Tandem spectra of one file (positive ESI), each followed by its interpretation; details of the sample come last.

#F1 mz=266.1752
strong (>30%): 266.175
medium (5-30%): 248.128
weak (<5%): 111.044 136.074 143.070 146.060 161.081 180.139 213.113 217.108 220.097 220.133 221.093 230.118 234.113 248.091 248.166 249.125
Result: Best ion formula, uncertain: C15H24NO3+. This scan alone may not settle the call. RT = 164 s

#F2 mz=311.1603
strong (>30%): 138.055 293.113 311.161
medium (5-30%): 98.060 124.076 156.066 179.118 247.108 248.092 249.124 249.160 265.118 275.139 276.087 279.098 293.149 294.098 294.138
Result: C15H23N2O5+; most likely C15H22N2O5 as [M+H]+. No structure assigned. RT = 167 s.
Peak assignments: 98.060 = C5H8NO+; 124.076 = C7H10NO+; 138.055 = C7H8NO2+; 156.066 = C7H10NO3+; 179.118 = C10H15N2O+; 247.108 = C13H15N2O3+ (C2H8O2 lost); 248.092 = C13H14NO4+ (C2H9NO lost); 249.124 = C13H17N2O3+ (C2H6O2 lost); 249.160 = C14H21N2O2+ (CH2O3 lost); 265.118 = C13H17N2O4+ (C2H6O lost); 275.139 = C15H19N2O3+ (2 H2O lost); 293.149 = C15H21N2O4+ (H2O lost); 311.161 = C15H23N2O5+ precursor

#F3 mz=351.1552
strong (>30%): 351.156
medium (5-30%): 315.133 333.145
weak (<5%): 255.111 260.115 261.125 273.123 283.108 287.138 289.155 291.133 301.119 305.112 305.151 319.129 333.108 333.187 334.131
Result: Best ion formula, uncertain: C17H23N2O6+. This scan alone may not settle the call. RT = 188 s.
Peak assignments: 260.115 = C14H16N2O3+•; 261.125 = C14H17N2O3+ (C3H6O3 lost); 273.123 = C15H17N2O3+ (C2H6O3 lost); 283.108 = C16H15N2O3+ (CH8O3 lost); 289.155 = C16H21N2O3+ (CH2O3 lost); 301.119 = C16H17N2O4+ (CH6O2 lost); 305.151 = C16H21N2O4+ (CH2O2 lost); 315.133 = C17H19N2O4+ (2 H2O lost); 319.129 = C16H19N2O5+ (CH4O lost); 333.145 = C17H21N2O5+ (H2O lost); 351.156 = C17H23N2O6+ precursor

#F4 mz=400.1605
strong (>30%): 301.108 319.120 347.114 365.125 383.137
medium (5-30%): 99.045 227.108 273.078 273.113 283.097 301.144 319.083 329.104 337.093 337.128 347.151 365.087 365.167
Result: C18H26NO9+; most likely C18H22O9 as [M+NH4]+. No structure assigned. RT = 191 s

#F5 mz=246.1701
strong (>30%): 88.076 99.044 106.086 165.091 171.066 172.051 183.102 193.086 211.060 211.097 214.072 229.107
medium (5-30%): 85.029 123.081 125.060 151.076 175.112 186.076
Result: Best ion formula, uncertain: C12H24NO4+. RT = 201 s.
Peak assignments: 85.029 = C4H5O2+; 99.044 = C5H7O2+; 123.081 = C8H11O+; 125.060 = C7H9O2+; 151.076 = C9H11O2+ (C3H13NO2 lost); 165.091 = C10H13O2+ (C2H11NO2 lost); 175.112 = C12H15O+ (H9NO3 lost); 183.102 = C10H15O3+ (C2H9NO lost)

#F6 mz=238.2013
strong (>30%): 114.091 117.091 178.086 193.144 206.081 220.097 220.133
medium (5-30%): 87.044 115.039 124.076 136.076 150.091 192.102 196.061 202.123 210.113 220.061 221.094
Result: Best ion formula, uncertain: C11H28NO4+. This scan alone may not settle the call. RT = 201 s

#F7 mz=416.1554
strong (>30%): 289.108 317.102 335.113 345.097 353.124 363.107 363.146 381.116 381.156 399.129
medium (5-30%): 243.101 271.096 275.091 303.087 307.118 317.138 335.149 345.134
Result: Ion formula C18H26NO10+; adduct and structure open. RT = 202 s.
Peak assignments: 243.101 = C15H15O3+; 271.096 = C16H15O4+; 275.091 = C15H15O5+; 289.108 = C16H17O5+; 303.087 = C16H15O6+; 307.118 = C16H19O6+; 317.102 = C17H17O6+ (CH9NO4 lost); 335.113 = C17H19O7+ (CH7NO3 lost); 345.097 = C18H17O7+ (H9NO3 lost); 353.124 = C17H21O8+ (CH5NO2 lost); 363.107 = C18H19O8+ (2 H2O + NH3 lost); 399.129 = C18H23O10+ (NH3 lost)

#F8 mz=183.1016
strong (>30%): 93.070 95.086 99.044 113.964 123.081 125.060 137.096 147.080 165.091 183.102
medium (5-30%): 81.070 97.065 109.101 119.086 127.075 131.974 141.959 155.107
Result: C10H15O3+; most likely C10H14O3 as [M+H]+. No structure assigned. RT = 207 s.
Peak assignments: 81.070 = C6H9+; 93.070 = C7H9+ (C3H6O3 lost); 95.086 = C7H11+ (C3H4O3 lost); 97.065 = C6H9O+ (C4H6O2 lost); 99.044 = C5H7O2+ (C5H8O lost); 109.101 = C8H13+ (C2H2O3 lost); 119.086 = C9H11+ (CH2O2 + H2O lost); 123.081 = C8H11O+ (C2H4O2 lost); 125.060 = C7H9O2+ (C3H6O lost); 127.075 = C7H11O2+ (C3H4O lost); 137.096 = C9H13O+ (CH2O2 lost); 147.080 = C10H11O+ (2 H2O lost); 155.107 = C9H15O2+ (CO lost); 165.091 = C10H13O2+ (H2O lost); 183.102 = C10H15O3+ precursor

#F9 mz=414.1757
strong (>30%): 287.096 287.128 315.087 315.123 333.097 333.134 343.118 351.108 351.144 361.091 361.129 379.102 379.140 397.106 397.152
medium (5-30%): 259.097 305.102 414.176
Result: C19H28NO9+; most likely C19H24O9 as [M+NH4]+. No structure assigned. RT = 207 s.
Peak assignments: 287.128 = C17H19O4+; 305.102 = C16H17O6+; 315.087 = C17H15O6+ (C2H13NO3 lost); 315.123 = C18H19O5+ (CH9NO4 lost); 333.097 = C17H17O7+ (C2H11NO2 lost); 333.134 = C18H21O6+ (CH7NO3 lost); 343.118 = C19H19O6+ (H9NO3 lost); 351.108 = C17H19O8+ (C2H9NO lost); 351.144 = C18H23O7+ (CH5NO2 lost); 361.129 = C19H21O7+ (2 H2O + NH3 lost); 379.140 = C19H23O8+ (H2O + NH3 lost); 414.176 = C19H28NO9+ precursor

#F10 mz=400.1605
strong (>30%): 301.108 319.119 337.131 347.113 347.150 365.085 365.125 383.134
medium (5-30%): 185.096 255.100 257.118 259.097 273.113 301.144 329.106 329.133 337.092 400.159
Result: C18H26NO9+; most likely C18H22O9 as [M+NH4]+. No structure assigned. RT = 208 s.
Peak assignments: 185.096 = C13H13O+; 257.118 = C16H17O3+; 259.097 = C15H15O4+; 273.113 = C16H17O4+; 301.108 = C17H17O5+ (CH9NO4 lost); 319.119 = C17H19O6+ (CH7NO3 lost); 337.092 = C16H17O8+ (C2H9NO lost); 347.113 = C18H19O7+ (2 H2O + NH3 lost); 383.134 = C18H23O9+ (NH3 lost); 400.159 = C18H26NO9+ precursor

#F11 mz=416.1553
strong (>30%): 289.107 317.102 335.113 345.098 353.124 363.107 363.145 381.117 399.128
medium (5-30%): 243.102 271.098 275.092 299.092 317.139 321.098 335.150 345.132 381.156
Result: C18H26NO10+; most likely C18H22O10 as [M+NH4]+. No structure assigned. RT = 208 s.
Peak assignments: 243.102 = C15H15O3+; 275.092 = C15H15O5+; 289.107 = C16H17O5+; 299.092 = C17H15O5+; 317.102 = C17H17O6+ (CH9NO4 lost); 321.098 = C16H17O7+ (C2H9NO3 lost); 335.113 = C17H19O7+ (CH7NO3 lost); 345.098 = C18H17O7+ (H9NO3 lost); 353.124 = C17H21O8+ (CH5NO2 lost); 363.107 = C18H19O8+ (2 H2O + NH3 lost); 399.128 = C18H23O10+ (NH3 lost)

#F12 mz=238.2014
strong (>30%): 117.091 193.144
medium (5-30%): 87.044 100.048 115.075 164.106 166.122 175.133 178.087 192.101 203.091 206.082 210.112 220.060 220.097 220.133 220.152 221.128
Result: C11H28NO4+; most likely C11H24O4 as [M+NH4]+. No structure assigned. RT = 208 s.
Peak assignments: 87.044 = C4H7O2+; 115.075 = C6H11O2+; 117.091 = C6H13O2+; 175.133 = C9H19O3+ (C2H9NO lost); 193.144 = C9H21O4+ (C2H7N lost)

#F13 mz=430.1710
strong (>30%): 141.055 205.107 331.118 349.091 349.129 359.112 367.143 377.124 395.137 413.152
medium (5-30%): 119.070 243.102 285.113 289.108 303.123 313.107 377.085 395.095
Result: C19H28NO10+; most likely C19H24O10 as [M+NH4]+. No structure assigned. RT = 211 s.
Peak assignments: 119.070 = C5H11O3+; 141.055 = C7H9O3+; 205.107 = C9H17O5+; 285.113 = C17H17O4+; 289.108 = C16H17O5+; 303.123 = C17H19O5+; 313.107 = C18H17O5+; 331.118 = C18H19O6+ (CH9NO4 lost); 349.091 = C17H17O8+ (C2H11NO2 lost); 349.129 = C18H21O7+ (CH7NO3 lost); 359.112 = C19H19O7+ (H9NO3 lost); 377.124 = C19H21O8+ (2 H2O + NH3 lost)

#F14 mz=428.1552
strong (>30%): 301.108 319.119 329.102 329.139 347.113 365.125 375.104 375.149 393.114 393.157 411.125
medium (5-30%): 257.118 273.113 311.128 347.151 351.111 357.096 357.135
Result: C19H26NO10+; most likely C19H22O10 as [M+NH4]+. No structure assigned. RT = 212 s.
Peak assignments: 257.118 = C16H17O3+; 273.113 = C16H17O4+; 301.108 = C17H17O5+; 319.119 = C17H19O6+; 329.102 = C18H17O6+ (CH9NO4 lost); 347.113 = C18H19O7+ (CH7NO3 lost); 365.125 = C18H21O8+ (CH5NO2 lost)

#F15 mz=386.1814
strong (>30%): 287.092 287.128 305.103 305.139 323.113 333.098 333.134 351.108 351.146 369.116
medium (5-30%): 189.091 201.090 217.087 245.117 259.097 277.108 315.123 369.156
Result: C18H28NO8+; most likely C18H24O8 as [M+NH4]+. No structure assigned. RT = 212 s.
Peak assignments: 189.091 = C12H13O2+; 245.117 = C15H17O3+; 259.097 = C15H15O4+; 277.108 = C15H17O5+; 287.092 = C16H15O5+ (C2H13NO3 lost); 287.128 = C17H19O4+ (CH9NO4 lost); 305.103 = C16H17O6+ (C2H11NO2 lost); 305.139 = C17H21O5+ (CH7NO3 lost); 315.123 = C18H19O5+ (H9NO3 lost); 323.113 = C16H19O7+ (C2H9NO lost); 333.134 = C18H21O6+ (2 H2O + NH3 lost); 369.156 = C18H25O8+ (NH3 lost)

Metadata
Source given for the study: environmental samples
Acquired on: Q Exactive
Setting: coral reef
Material: reef water dissolved organic matter
Data set: Moorea2021 Diel PearlJam Recharge
